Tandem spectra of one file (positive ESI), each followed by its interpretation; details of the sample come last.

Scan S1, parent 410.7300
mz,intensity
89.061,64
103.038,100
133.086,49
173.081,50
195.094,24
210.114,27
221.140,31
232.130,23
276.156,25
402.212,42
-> Fragments with one fitting formula: 103.038 C4H7O3+. RT = 3.4 min

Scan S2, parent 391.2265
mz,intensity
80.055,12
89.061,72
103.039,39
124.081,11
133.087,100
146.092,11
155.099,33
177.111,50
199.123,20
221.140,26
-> Reads as magnesium adduct ion (MgC14H36N2O7Na+). RT = 3.4 min

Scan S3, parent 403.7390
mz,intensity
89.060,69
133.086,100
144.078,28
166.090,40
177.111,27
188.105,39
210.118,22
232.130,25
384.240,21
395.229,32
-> Fragments with one fitting formula: 89.060 C4H9O2+. RT = 3.4 min

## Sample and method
Source: Homo sapiens
Instrument: maXis impact HD
Study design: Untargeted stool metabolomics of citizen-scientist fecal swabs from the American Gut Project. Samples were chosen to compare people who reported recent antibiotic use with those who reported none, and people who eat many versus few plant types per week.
Material: stool (fecal swab)
Method: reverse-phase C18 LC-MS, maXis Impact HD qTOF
Extract: 90% ethanol-water
Title: American Gut Phase 1 - Metabolomics
Accession: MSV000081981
